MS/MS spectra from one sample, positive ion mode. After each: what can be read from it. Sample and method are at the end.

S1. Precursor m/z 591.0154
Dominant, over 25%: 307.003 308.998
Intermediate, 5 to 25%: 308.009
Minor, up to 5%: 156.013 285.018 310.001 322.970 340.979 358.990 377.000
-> Ion formula C20H18Cl2N8NaO4S2+; adduct and structure open. RT 176 s.

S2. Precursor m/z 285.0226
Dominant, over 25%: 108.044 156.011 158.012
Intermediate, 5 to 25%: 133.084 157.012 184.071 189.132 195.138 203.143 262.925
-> No formula scored well. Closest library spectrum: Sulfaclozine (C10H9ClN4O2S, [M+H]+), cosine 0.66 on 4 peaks; too weak to name it. RT 184 s.

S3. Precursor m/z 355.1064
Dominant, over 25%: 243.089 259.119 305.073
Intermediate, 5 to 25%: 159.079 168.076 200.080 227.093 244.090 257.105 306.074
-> Formula candidates: C14H19N4O5S+, score 0.19. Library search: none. RT 247 s.

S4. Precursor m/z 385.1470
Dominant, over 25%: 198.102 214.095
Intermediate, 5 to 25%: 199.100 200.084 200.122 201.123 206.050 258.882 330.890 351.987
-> Ion C18H21N6O2S+, likely [M+H]+ of C18H20N6O2S; structure open. RT 252 s.

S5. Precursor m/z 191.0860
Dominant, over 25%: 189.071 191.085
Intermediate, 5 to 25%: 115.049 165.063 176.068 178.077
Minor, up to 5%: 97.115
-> Tentative composition C15H11+. RT 260 s.

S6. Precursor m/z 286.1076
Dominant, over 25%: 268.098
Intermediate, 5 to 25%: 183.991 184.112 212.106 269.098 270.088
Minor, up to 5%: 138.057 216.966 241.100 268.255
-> [M+H]+ of C16H15NO4, probably Coumarin 343, O=C(O)c1cc2cc3c4c(c2oc1=O)CCCN4CCC3. Likely class: Coumarins and derivatives. RT 285 s.
Chance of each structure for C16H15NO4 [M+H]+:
  81% Coumarin 343, O=C(O)c1cc2cc3c4c(c2oc1=O)CCCN4CCC3
  19% other
Peak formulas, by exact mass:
  184.112 C13H14N+
  212.106 C14H14NO+ (C2H2O3 lost)
  268.098 C16H14NO3+ (H2O lost)

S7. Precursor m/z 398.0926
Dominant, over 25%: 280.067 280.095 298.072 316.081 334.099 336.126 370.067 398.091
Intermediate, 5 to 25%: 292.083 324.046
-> No formula scored well. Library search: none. RT 317 s.

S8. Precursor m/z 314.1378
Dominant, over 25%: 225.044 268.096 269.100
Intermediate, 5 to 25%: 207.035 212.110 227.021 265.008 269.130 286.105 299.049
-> [M+H]+ of C18H19NO4, probably Coumarin 314, CCOC(=O)c1cc2cc3c4c(c2oc1=O)CCCN4CCC3. Some main peaks are unassigned, so the spectrum may be mixed. RT 343 s.

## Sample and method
Acquired on: maXis
This injection: material: sulfamethazine, sulfamethizole, sulfachloropyridazine, sulfadimethoxine, amitriptyline, coumarin-314; run type: standard; method: C18 reversed phase, ESI positive, maXis Q-TOF
Study: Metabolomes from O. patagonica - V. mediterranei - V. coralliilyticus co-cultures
